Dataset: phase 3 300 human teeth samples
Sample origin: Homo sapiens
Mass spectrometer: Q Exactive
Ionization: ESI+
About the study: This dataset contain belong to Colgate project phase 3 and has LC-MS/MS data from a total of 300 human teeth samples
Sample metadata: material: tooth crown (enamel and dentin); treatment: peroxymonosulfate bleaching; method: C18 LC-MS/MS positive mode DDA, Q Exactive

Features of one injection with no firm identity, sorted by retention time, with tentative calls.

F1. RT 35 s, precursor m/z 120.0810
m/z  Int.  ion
79.0181  100
79.0544  85  C6H7+ (C2H3N lost)
91.0543  55  C7H7+ (CH3N lost)
80.0496  48  C5H6N+ (C3H4 lost)
67.0547  41  C5H7+ (C3H3N lost)
104.0574  34
93.0702  33  C7H9+ (HCN lost)
95.0490  32
108.0312  31
56.9656  24
-> Tentative composition C8H10N+. (p = 0.67)

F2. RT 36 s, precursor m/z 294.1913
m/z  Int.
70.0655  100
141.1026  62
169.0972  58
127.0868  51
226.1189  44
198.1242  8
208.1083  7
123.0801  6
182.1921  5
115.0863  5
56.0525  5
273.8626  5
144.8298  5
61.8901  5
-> Small ions: 169.0972 C8H13N2O2+, 141.1026 C7H13N2O+, 127.0868 C6H11N2O+, 70.0655 C4H8N+. Possible markers: 70.0655 (proline immonium).

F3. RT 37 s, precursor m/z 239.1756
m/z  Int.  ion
239.1757  100  C13H23N2O2+ (precursor)
123.1171  58  C9H15+ (C4H8N2O2 lost)
166.0866  39  C9H12NO2+ (C4H11N lost)
124.1205  9
167.0902  7
70.0655  5  C4H8N+ (C9H15NO2 lost)
101.0598  3  C5H9O2+ (C8H14N2 lost)
222.1498  3  C13H20NO2+ (NH3 lost)
126.0550  3  C6H8NO2+ (C7H15N lost)
81.0701  2  C6H9+ (C7H14N2O2 lost)
98.0601  2  C5H8NO+ (C8H15NO lost)
-> [M+H]+ of C13H22N2O2; best candidate, uncertain: 1-(2,2,6,6-tetramethylpiperidin-4-yl)pyrrolidine-2,5-dione, CC1(C)CC(N2C(=O)CCC2=O)CC(C)(C)N1. (p = 0.52).
Ranked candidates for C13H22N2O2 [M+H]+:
1-(2,2,6,6-tetramethylpiperidin-4-yl)pyrrolidine-2,5-dione, CC1(C)CC(N2C(=O)CCC2=O)CC(C)(C)N1 (52%)
something else (48%)

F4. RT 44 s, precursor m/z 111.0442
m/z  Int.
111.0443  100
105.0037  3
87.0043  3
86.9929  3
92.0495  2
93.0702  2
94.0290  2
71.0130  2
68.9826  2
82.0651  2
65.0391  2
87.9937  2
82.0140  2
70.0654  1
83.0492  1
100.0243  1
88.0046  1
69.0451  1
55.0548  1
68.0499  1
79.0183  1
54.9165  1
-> Losses from the precursor: CO to 83.0492, CH4O to 79.0183, CH2O2 to 65.0391. Small ions: 83.0492 C5H7O+, 79.0183 C5H3O+, 71.0130 C3H3O2+, 69.0451 C3H5N2+, 65.0391 C5H5+, 55.0548 C4H7+.

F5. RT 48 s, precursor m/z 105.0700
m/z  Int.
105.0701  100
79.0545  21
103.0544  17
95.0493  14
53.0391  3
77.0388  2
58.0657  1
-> Ion formula C8H9+; adduct and structure open.

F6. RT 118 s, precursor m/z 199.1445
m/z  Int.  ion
115.0869  100  C5H11N2O+ (C5H8O lost)
130.9667  28
98.0602  27  C5H8NO+ (C5H11NO lost)
128.9511  17
148.9773  15
57.0704  14  C4H9+ (C6H10N2O2 lost)
199.1448  14  C10H19N2O2+ (precursor)
123.0807  13
181.1336  13  C10H17N2O+ (H2O lost)
85.0650  12  C5H9O+ (C5H10N2O lost)
129.1023  8  C6H13N2O+ (C4H6O lost)
158.9491  8
139.0756  8  C8H11O2+ (C2H8N2 lost)
176.9593  7
111.0808  7  C7H11O+ (C3H8N2O lost)
97.0649  6  C6H9O+ (C4H10N2O lost)
146.9616  5
93.0701  5  C7H9+ (C3H10N2O2 lost)
163.0756  5
74.0967  5  C4H12N+ (C6H7NO2 lost)
181.0861  5
-> C10H19N2O2+; most likely C10H18N2O2 as [M+H]+. No structure assigned. (p = 0.83).
Ranked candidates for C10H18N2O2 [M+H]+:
3-methyl-N-(2-oxopiperidin-3-yl)butanamide, CC(C)CC(=O)NC1CCCNC1=O (24%)
CCCCC(=O)NC1CCCNC1=O (in silico) (4%)
something else (72%)

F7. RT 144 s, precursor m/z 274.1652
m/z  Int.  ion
115.0756  100  C6H11O2+ (C7H13NO3 lost)
139.0759  46  C8H11O2+ (C5H13NO3 lost)
183.1018  43  C10H15O3+ (C3H9NO2 lost)
97.0651  42  C6H9O+ (C7H15NO4 lost)
101.0597  37  C5H9O2+ (C8H15NO3 lost)
113.0600  36  C6H9O2+ (C7H15NO3 lost)
123.0805  35
111.0807  33  C7H11O+ (C6H13NO4 lost)
153.0913  32  C9H13O2+ (C4H11NO3 lost)
171.1019  27  C9H15O3+ (C4H9NO2 lost)
223.1341  24
181.0864  23  C10H13O3+ (C3H11NO2 lost)
109.0652  22  C7H9O+ (C6H15NO4 lost)
111.0443  21  C6H7O2+ (C7H17NO3 lost)
155.0706  21  C8H11O3+ (C5H13NO2 lost)
121.1015  21  C9H13+ (C4H11NO5 lost)
99.0441  20  C5H7O2+ (C8H17NO3 lost)
241.1076  18
205.1229  16
213.1129  15  C11H17O4+ (C2H7NO lost)
155.1075  15  C9H15O2+ (C4H9NO3 lost)
95.0856  15  C7H11+ (C6H13NO5 lost)
-> C13H24NO5+; most likely C13H20O5 as [M+NH4]+. No structure assigned. This scan alone may not settle the call. (p = 0.91).
Ranked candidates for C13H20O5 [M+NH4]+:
CC1CC(C)(C2OC(=O)C(C)C(O)C2C)OC1=O (33%)
CC(=O)C1(C)CC2(O)CC(C)(C(C)=O)OC2(C)O1 (7%)
something else (60%)

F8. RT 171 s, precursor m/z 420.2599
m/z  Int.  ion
169.0863  100  C9H13O3+
183.1018  56  C10H15O3+
115.0758  52  C6H11O2+
97.0650  50  C6H9O+
123.0807  49
109.0651  38  C7H9O+
101.0598  35  C5H9O2+
99.0443  32  C5H7O2+
95.0493  27  C6H7O+
97.1014  24  C7H13+
120.0811  23  C8H10N+
121.1016  22  C9H13+
113.0599  22  C6H9O2+
139.0759  20  C8H11O2+
125.0597  20  C7H9O2+
165.0912  17  C10H13O2+
299.1496  14
127.0756  14  C7H11O2+
95.0855  13  C7H11+
111.0446  13  C6H7O2+
185.0820  13  C9H13O4+
111.0808  13  C7H11O+
-> Tentative composition C20H38NO8+. (p = 0.81)

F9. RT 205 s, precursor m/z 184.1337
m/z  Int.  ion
184.1338  100  C10H18NO2+ (precursor)
101.9501  76
72.0812  67  C4H10N+ (C6H8O2 lost)
123.0806  65
84.9599  37
95.0859  29  C7H11+ (C3H7NO2 lost)
123.1172  28  C9H15+ (CH3NO2 lost)
121.1010  28  C9H13+ (CH5NO2 lost)
124.1128  26  C8H14N+ (C2H4O2 lost)
109.0652  26  C7H9O+ (C3H9NO lost)
119.9606  25
166.1227  24  C10H16NO+ (H2O lost)
124.0842  22
81.0701  21  C6H9+ (C4H9NO2 lost)
107.0858  20  C8H11+ (C2H7NO2 lost)
93.0699  20  C7H9+ (C3H9NO2 lost)
117.9800  20
113.9639  19
108.0807  19  C7H10N+ (C3H8O2 lost)
84.0810  18  C5H10N+ (C5H8O2 lost)
139.1122  17  C9H15O+ (CH3NO lost)
114.9660  17
-> Ion formula C10H18NO2+; adduct and structure open. (p = 0.98)

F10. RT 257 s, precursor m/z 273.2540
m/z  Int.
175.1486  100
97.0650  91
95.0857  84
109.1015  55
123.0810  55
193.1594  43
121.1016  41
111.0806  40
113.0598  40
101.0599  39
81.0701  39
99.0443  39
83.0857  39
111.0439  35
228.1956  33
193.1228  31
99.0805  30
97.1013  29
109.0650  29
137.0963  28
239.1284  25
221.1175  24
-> Losses from the precursor: C2H7N to 228.1956. Small ions: 109.1015 C8H13+, 101.0599 C5H9O2+, 99.0805 C6H11O+, 97.1013 C7H13+, 95.0857 C7H11+, 83.0857 C6H11+, 81.0701 C6H9+. Formula candidates: C15H33N2O2+ 0.38.

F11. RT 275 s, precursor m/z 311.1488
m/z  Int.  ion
191.1074  100  C12H15O2+ (C4H8O4 lost)
167.0857  53  C13H11+ (C3H12O6 lost)
123.0806  40
237.1115  34
155.0703  30  C8H11O3+ (C8H12O3 lost)
205.1229  29  C13H17O2+ (C3H6O4 lost)
219.1020  28  C13H15O3+ (C3H8O3 lost)
165.0550  23  C9H9O3+ (C7H14O3 lost)
97.0651  22  C6H9O+
127.0757  20  C7H11O2+ (C9H12O4 lost)
71.0495  20  C4H7O+
123.0420  17
95.0494  16  C6H7O+
207.1377  15  C13H19O2+ (C3H4O4 lost)
109.1013  14  C8H13+
99.0443  14  C5H7O2+
89.0597  14  C4H9O2+
137.0968  13  C9H13O+ (C7H10O5 lost)
201.0925  12
181.0850  12
85.0651  12  C5H9O+
115.0759  11  C6H11O2+ (C10H12O4 lost)
-> Tentative composition C16H23O6+. (p = 0.72)

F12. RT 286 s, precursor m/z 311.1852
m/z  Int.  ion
209.1177  100  C12H17O3+ (C5H10O2 lost)
237.1124  76  C13H17O4+ (C4H10O lost)
191.1071  22  C12H15O2+ (C5H12O3 lost)
233.1541  13  C15H21O2+ (C2H6O3 lost)
210.1209  9
57.0704  9  C4H9+
238.1162  8
192.1101  7
255.1228  6  C13H19O5+ (C4H8 lost)
234.1572  6
181.0498  6  C9H9O4+ (C8H18O lost)
123.0808  5
-> C17H27O5+; most likely C17H26O5 as [M+H]+. No structure assigned. (p = 0.79)

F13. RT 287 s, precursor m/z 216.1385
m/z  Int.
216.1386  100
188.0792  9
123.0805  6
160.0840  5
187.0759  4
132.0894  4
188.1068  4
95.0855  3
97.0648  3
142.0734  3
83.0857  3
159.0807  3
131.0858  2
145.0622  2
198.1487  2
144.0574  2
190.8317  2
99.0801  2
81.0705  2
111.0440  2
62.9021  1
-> Losses from the precursor: C2H4 to 188.1068. Small ions: 131.0858 C10H11+, 97.0648 C6H9O+, 95.0855 C7H11+, 83.0857 C6H11+, 81.0705 C6H9+.

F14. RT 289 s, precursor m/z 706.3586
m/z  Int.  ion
257.1175  100  C16H17O3+
215.0707  76  C13H11O3+
258.1202  12
239.1071  5  C16H15O2+
216.0735  5
285.1123  4  C17H17O4+
-> Tentative composition C40H52NO10+. Another ion of the same compound would help confirm this. (p = 0.72)

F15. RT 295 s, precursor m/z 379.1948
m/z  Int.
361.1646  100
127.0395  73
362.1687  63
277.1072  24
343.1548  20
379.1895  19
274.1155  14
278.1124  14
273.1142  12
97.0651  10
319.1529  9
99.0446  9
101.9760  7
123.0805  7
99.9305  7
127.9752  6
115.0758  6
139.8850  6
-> C20H28NO6+; most likely C20H24O6 as [M+NH4]+. No structure assigned. The selected precursor is its M+1 isotope peak. (p = 0.83)

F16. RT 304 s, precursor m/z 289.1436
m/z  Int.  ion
289.1438  100  C17H21O4+ (precursor)
106.0865  41
261.1490  32  C16H21O3+ (CO lost)
88.0759  22
169.0856  11  C9H13O3+ (C8H8O lost)
229.0867  9  C14H13O3+ (C3H8O lost)
201.0912  8  C13H13O2+ (C4H8O2 lost)
243.1384  7  C16H19O2+ (CH2O2 lost)
227.2009  5
247.0962  4  C14H15O4+ (C3H6 lost)
97.0649  4  C6H9O+ (C11H12O3 lost)
127.0758  4  C7H11O2+ (C10H10O2 lost)
109.1011  4  C8H13+ (C9H8O4 lost)
95.0856  4  C7H11+ (C10H10O4 lost)
219.1026  4  C13H15O3+ (C4H6O lost)
262.1511  3
113.0601  3  C6H9O2+ (C11H12O2 lost)
70.0653  3
247.1332  3  C15H19O3+ (C2H2O lost)
135.1176  3  C10H15+ (C7H6O4 lost)
271.1321  3
215.1447  3
-> Tentative composition C17H21O4+. (p = 0.89)

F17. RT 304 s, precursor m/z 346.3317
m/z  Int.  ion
346.3319  100  C20H44NO3+ (precursor)
284.2952  56  C18H38NO+ (C2H6O2 lost)
215.0710  12
233.0807  11
97.0649  6  C6H9O+
328.3214  6  C20H42NO2+ (H2O lost)
111.0446  5
207.1017  5
329.1400  5
107.9669  5
259.1317  4
99.0443  4  C5H7O2+
285.2972  4
123.0804  4
217.1225  4
88.0758  3  C4H10NO+
95.0857  3  C7H11+
225.0759  3
165.0546  3
305.1370  3
165.0923  3
216.0744  3
-> C20H44NO3+; most likely C20H43NO3 as [M+H]+. No structure assigned. (p = 0.75)

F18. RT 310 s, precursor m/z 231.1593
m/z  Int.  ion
129.0548  100  C6H9O3+ (C6H14O lost)
111.0443  78  C6H7O2+ (C6H16O2 lost)
83.0857  69  C6H11+ (C6H12O4 lost)
111.0806  65  C7H11O+ (C5H12O3 lost)
139.0759  60
101.0599  58  C5H9O2+ (C7H14O2 lost)
157.0862  48  C8H13O3+ (C4H10O lost)
203.1284  41  C10H19O4+ (C2H4 lost)
147.0650  36  C6H11O4+ (C6H12 lost)
55.0548  23  C4H7+ (C8H16O4 lost)
195.1383  18  C12H19O2+ (2 H2O lost)
125.0962  18  C8H13O+ (C4H10O3 lost)
95.0857  16  C7H11+ (C5H12O4 lost)
97.0650  16  C6H9O+ (C6H14O3 lost)
157.1227  15  C9H17O2+ (C3H6O2 lost)
153.0916  13  C9H13O2+ (C3H10O2 lost)
97.1014  13  C7H13+ (C5H10O4 lost)
109.1018  13  C8H13+ (C4H10O4 lost)
171.1018  11  C9H15O3+ (C3H8O lost)
79.0546  10  C6H7+ (C6H16O4 lost)
123.0809  10
135.0807  10  C9H11O+ (C3H12O3 lost)
-> [M+H]+ of C12H22O4; best candidate, uncertain: Diethyl suberate, CCOC(=O)CCCCCCC(=O)OCC. (p = 0.52).
Ranked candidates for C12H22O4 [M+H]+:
Diethyl suberate, CCOC(=O)CCCCCCC(=O)OCC (52%)
something else (48%)

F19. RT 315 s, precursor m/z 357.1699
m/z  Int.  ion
315.1230  100  C18H19O5+ (C3H6 lost)
357.1700  34  C21H25O5+ (precursor)
103.0754  25  C5H11O2+
273.0764  17  C15H13O5+ (C6H12 lost)
316.1266  16
104.0788  14
59.0496  8  C3H7O+
105.0799  7
-> Tentative composition C21H25O5+. (p = 0.74)

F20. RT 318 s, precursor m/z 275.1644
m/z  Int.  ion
233.1176  100  C14H17O3+ (C3H6 lost)
230.1668  50  C16H22O+•
231.1741  40  C16H23O+ (CO2 lost)
191.0707  19  C11H11O3+ (C6H12 lost)
189.1278  14  C13H17O+ (C4H6O2 lost)
232.1096  10  C14H16O3+•
215.1432  9  C15H19O+ (C2H4O2 lost)
233.1518  9
234.1210  8
215.1071  7  C14H15O2+ (C3H8O lost)
275.1647  7  C17H23O3+ (precursor)
188.1196  5
113.0598  5  C6H9O2+ (C11H14O lost)
257.1539  5  C17H21O2+ (H2O lost)
147.0809  5  C10H11O+ (C7H12O2 lost)
-> C17H23O3+; most likely C17H22O3 as [M+H]+. No structure assigned. (p = 0.86)

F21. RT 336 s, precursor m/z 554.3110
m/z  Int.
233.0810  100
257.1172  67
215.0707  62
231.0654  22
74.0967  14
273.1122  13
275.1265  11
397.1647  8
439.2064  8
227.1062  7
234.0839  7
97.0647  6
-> Small ions: 97.0647 C6H9O+, 74.0967 C4H12N+.

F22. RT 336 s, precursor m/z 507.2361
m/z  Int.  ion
233.0810  100  C13H13O4+
215.0707  79  C13H11O3+
257.1176  46  C16H17O3+
231.0650  16  C13H11O4+
216.0735  7
97.0651  7  C6H9O+
273.1118  7  C16H17O4+
193.0860  7  C11H13O3+
275.1263  6  C14H20NaO4+
123.0810  6
234.0845  4
215.0909  4
239.1058  4  C14H16NaO2+
-> Tentative composition C28H36NaO7+. Another ion of the same compound would help confirm this. (p = 0.70)
